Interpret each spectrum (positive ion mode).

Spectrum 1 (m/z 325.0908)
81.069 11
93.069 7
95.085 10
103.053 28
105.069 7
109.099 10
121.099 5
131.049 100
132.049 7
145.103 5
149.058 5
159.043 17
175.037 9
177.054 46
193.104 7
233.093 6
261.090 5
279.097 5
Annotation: Likely formula C15H16O8 ([M+H]+, ion C15H17O8+). Confidence 0.71. Eluted at 9.0 min.
Fragment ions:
m/z 81.069 C6H9+
m/z 93.069 C7H9+
m/z 95.085 C7H11+
m/z 103.053 C8H7+
m/z 105.069 C8H9+
m/z 109.099 C8H13+
m/z 121.099 C9H13+
m/z 131.049 C9H7O+
m/z 149.058 C9H9O2+
m/z 159.043 C10H7O2+
m/z 175.037 C10H7O3+
m/z 177.054 C10H9O3+

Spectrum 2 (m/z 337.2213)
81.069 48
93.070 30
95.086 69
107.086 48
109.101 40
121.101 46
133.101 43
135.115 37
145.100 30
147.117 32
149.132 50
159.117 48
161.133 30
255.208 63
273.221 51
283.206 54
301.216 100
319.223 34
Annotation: Tentative composition C17H29N4O3+. This spectrum alone may not be enough to confirm it. Confidence 0.55. Eluted at 10.8 min.
Fragment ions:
m/z 81.069 C6H9+
m/z 93.070 C7H9+
m/z 95.086 C7H11+
m/z 107.086 C8H11+
m/z 109.101 C8H13+
m/z 121.101 C9H13+
m/z 133.101 C10H13+
m/z 135.115 C10H15+
m/z 145.100 C11H13+
m/z 147.117 C11H15+
m/z 149.132 C11H17+
m/z 159.117 C12H15+
m/z 161.133 C12H17+
m/z 255.208 C14H27N2O2+ (C3H2N2O lost)

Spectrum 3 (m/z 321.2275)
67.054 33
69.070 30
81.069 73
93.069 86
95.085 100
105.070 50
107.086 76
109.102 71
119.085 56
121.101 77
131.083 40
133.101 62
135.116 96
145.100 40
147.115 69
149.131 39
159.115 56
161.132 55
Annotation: Tentative composition C16H33O6+. This spectrum alone may not be enough to confirm it. Confidence 0.54. Eluted at 11.9 min.
Fragment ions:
m/z 67.054 C5H7+
m/z 69.070 C5H9+
m/z 81.069 C6H9+
m/z 93.069 C7H9+
m/z 95.085 C7H11+
m/z 105.070 C8H9+
m/z 107.086 C8H11+
m/z 109.102 C8H13+
m/z 119.085 C9H11+
m/z 121.101 C9H13+
m/z 133.101 C10H13+
m/z 135.116 C10H15+
m/z 145.100 C11H13+
m/z 149.131 C11H17+
m/z 159.115 C12H15+
m/z 161.132 C12H17+

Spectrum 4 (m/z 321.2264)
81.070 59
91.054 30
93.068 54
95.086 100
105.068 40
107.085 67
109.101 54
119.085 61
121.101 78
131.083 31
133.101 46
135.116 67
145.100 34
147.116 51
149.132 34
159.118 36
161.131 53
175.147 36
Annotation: Tentative composition C16H33O6+. This spectrum alone may not be enough to confirm it. Confidence 0.62. Eluted at 12.0 min.
Fragment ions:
m/z 81.070 C6H9+
m/z 91.054 C7H7+
m/z 93.068 C7H9+
m/z 95.086 C7H11+
m/z 105.068 C8H9+
m/z 107.085 C8H11+
m/z 109.101 C8H13+
m/z 119.085 C9H11+
m/z 121.101 C9H13+
m/z 133.101 C10H13+
m/z 135.116 C10H15+
m/z 145.100 C11H13+
m/z 147.116 C11H15+
m/z 149.132 C11H17+
m/z 159.118 C12H15+
m/z 161.131 C12H17+
m/z 175.147 C13H19+

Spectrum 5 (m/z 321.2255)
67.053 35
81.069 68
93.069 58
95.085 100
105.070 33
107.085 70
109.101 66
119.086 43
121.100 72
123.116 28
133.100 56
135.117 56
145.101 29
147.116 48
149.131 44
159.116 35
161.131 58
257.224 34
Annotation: Tentative composition C16H33O6+. This spectrum alone may not be enough to confirm it. Confidence 0.61. Eluted at 12.1 min.
Fragment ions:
m/z 67.053 C5H7+
m/z 81.069 C6H9+
m/z 93.069 C7H9+
m/z 95.085 C7H11+
m/z 105.070 C8H9+
m/z 107.085 C8H11+
m/z 109.101 C8H13+
m/z 119.086 C9H11+
m/z 121.100 C9H13+
m/z 123.116 C9H15+
m/z 133.100 C10H13+
m/z 135.117 C10H15+
m/z 145.101 C11H13+
m/z 147.116 C11H15+
m/z 149.131 C11H17+
m/z 159.116 C12H15+
m/z 161.131 C12H17+

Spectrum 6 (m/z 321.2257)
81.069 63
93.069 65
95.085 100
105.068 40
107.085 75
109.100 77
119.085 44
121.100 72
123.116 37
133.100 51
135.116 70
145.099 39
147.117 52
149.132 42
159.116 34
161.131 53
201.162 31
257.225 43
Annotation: Tentative composition C16H33O6+. This spectrum alone may not be enough to confirm it. Confidence 0.62. Eluted at 12.1 min.
Fragment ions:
m/z 81.069 C6H9+
m/z 93.069 C7H9+
m/z 95.085 C7H11+
m/z 105.068 C8H9+
m/z 107.085 C8H11+
m/z 109.100 C8H13+
m/z 119.085 C9H11+
m/z 121.100 C9H13+
m/z 123.116 C9H15+
m/z 133.100 C10H13+
m/z 135.116 C10H15+
m/z 145.099 C11H13+
m/z 147.117 C11H15+
m/z 149.132 C11H17+
m/z 159.116 C12H15+
m/z 161.131 C12H17+
m/z 201.162 C15H21+

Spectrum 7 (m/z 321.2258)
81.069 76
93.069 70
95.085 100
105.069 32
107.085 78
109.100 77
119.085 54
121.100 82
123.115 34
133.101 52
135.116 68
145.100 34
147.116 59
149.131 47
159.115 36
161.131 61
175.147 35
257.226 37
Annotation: Tentative composition C16H33O6+. This spectrum alone may not be enough to confirm it. Confidence 0.66. Eluted at 12.1 min.
Fragment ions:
m/z 81.069 C6H9+
m/z 93.069 C7H9+
m/z 95.085 C7H11+
m/z 105.069 C8H9+
m/z 107.085 C8H11+
m/z 109.100 C8H13+
m/z 119.085 C9H11+
m/z 121.100 C9H13+
m/z 123.115 C9H15+
m/z 133.101 C10H13+
m/z 135.116 C10H15+
m/z 145.100 C11H13+
m/z 147.116 C11H15+
m/z 149.131 C11H17+
m/z 159.115 C12H15+
m/z 161.131 C12H17+
m/z 175.147 C13H19+

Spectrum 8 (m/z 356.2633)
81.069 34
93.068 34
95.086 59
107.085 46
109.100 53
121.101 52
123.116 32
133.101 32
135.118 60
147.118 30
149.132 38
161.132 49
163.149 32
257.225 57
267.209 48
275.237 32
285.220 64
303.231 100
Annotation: Tentative composition C16H38NO7+. This spectrum alone may not be enough to confirm it. Confidence 0.62. Eluted at 12.2 min.
Candidates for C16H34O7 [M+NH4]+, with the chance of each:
CC(C)(C)OCCOCCOCCOCCOCCOCCO 0.34
other 0.66
Fragment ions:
m/z 81.069 C6H9+
m/z 93.068 C7H9+
m/z 95.086 C7H11+
m/z 107.085 C8H11+
m/z 109.100 C8H13+
m/z 121.101 C9H13+
m/z 123.116 C9H15+
m/z 133.101 C10H13+
m/z 135.118 C10H15+
m/z 147.118 C11H15+
m/z 149.132 C11H17+
m/z 161.132 C12H17+
m/z 163.149 C12H19+

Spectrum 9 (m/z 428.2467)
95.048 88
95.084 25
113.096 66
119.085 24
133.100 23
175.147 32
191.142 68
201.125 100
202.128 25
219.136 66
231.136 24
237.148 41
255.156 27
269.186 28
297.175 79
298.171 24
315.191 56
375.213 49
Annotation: Tentative composition C18H38NO10+. This spectrum alone may not be enough to confirm it. Confidence 0.59. Eluted at 13.2 min.
Fragment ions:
m/z 95.048 C6H7O+
m/z 95.084 C7H11+
m/z 113.096 C7H13O+
m/z 119.085 C9H11+
m/z 133.100 C10H13+
m/z 175.147 C13H19+
m/z 191.142 C13H19O+
m/z 201.125 C14H17O+
m/z 219.136 C14H19O2+
m/z 231.136 C15H19O2+

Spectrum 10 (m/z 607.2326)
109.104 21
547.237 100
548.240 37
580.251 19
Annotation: Tentative composition C28H40NaO13+. This scan alone may not settle the call. Eluted at 19.7 min.

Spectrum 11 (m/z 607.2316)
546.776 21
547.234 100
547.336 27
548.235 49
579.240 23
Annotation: Tentative composition C28H40NaO13+. This scan alone may not settle the call. Eluted at 19.7 min.

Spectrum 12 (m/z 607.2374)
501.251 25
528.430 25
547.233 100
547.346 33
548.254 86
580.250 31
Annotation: Tentative composition C28H40NaO13+. This scan alone may not settle the call. Eluted at 19.7 min.

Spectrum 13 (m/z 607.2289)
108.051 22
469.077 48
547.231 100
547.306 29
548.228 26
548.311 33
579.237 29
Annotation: Tentative composition C28H40NaO13+. This scan alone may not settle the call. Eluted at 19.7 min.

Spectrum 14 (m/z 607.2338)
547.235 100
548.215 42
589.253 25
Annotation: Tentative composition C28H40NaO13+. This scan alone may not settle the call. Eluted at 19.7 min.

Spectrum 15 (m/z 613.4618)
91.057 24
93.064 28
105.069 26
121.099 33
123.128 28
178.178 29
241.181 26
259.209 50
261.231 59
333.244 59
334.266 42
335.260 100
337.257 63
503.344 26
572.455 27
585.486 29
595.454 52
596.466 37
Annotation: Tentative composition C35H65O8+. This scan alone may not settle the call. Eluted at 23.4 min.

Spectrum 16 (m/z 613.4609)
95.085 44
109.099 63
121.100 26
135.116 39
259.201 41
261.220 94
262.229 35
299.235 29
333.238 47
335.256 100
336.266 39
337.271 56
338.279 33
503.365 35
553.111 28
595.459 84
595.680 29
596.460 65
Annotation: Tentative composition C35H65O8+. This scan alone may not settle the call. Confidence 0.71. Eluted at 23.5 min.
Candidates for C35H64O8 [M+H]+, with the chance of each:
Annomuricin B, CCCCCCCCCCCCC(O)C1CCC(C(O)CCCC(O)C(O)CCCCCC(O)CC2=CC(C)OC2=O)O1 0.24
CCCCCCCCCCCCC(O)C1CCC(C(O)CCCCC(O)CCCCCC(O)CC2=CC(C)(O)OC2=O)O1 0.12
CCCCCCCCC(O)C(O)CCC(O)C1CCC(C(O)CCCCCCCCCCC(O)CC2=CC(C)OC2=O)O1 0.03
other 0.61
Fragment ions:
m/z 95.085 C7H11+
m/z 109.099 C8H13+
m/z 121.100 C9H13+
m/z 135.116 C10H15+
m/z 261.220 C18H29O+
m/z 299.235 C21H31O+
m/z 335.256 C21H35O3+
m/z 337.271 C21H37O3+
m/z 595.459 C35H63O7+ (H2O lost)

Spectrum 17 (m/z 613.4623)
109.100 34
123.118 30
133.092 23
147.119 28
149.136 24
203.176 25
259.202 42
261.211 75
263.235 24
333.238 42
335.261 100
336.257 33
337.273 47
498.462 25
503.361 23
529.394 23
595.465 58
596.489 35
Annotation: Tentative composition C35H65O8+. This scan alone may not settle the call. Eluted at 23.5 min.

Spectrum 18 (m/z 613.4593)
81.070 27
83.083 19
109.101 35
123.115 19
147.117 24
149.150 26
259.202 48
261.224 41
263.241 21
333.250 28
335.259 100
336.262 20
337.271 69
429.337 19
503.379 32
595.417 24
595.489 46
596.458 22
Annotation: Tentative composition C35H65O8+. This scan alone may not settle the call. Eluted at 23.5 min.

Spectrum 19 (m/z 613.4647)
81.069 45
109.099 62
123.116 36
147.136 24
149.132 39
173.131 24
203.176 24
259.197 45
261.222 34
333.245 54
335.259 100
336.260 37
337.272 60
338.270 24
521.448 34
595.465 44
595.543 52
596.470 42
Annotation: Tentative composition C35H65O8+. Eluted at 23.5 min.

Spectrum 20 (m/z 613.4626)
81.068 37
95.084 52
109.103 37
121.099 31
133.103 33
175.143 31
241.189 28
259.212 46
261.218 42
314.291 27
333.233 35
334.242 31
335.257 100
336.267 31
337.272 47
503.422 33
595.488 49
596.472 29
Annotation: Tentative composition C35H65O8+. This scan alone may not settle the call. Eluted at 23.5 min.

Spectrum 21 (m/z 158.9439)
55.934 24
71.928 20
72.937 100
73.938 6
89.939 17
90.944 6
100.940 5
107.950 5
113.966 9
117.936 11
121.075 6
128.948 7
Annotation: Likely inorganic or metal-containing ion. Confidence 0.80. Eluted at 27.7 min.

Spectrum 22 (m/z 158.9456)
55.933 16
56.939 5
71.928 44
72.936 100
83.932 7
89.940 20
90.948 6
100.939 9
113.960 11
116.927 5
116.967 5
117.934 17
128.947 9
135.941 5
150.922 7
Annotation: Likely inorganic or metal-containing ion. Confidence 0.80. Eluted at 27.8 min.

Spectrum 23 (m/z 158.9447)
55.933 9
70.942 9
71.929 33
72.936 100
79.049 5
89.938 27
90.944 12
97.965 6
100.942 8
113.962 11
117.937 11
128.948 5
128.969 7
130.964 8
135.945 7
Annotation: Likely inorganic or metal-containing ion. Confidence 0.80. Eluted at 27.8 min.

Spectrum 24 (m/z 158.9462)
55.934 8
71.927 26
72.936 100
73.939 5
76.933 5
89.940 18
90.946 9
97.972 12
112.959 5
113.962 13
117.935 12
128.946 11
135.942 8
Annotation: Likely inorganic or metal-containing ion. Confidence 0.80. Eluted at 27.8 min.

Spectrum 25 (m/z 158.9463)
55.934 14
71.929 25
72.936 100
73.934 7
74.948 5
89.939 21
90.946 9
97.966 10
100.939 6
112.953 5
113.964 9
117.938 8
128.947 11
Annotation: Likely inorganic or metal-containing ion. Confidence 0.80. Eluted at 27.8 min.

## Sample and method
Organism or sample type: Eremophila cryptothrix
Acquired on: micrOTOF-Q II
Material: leaf extract
Setting: eremean
Phylogenetic clade: h11
Data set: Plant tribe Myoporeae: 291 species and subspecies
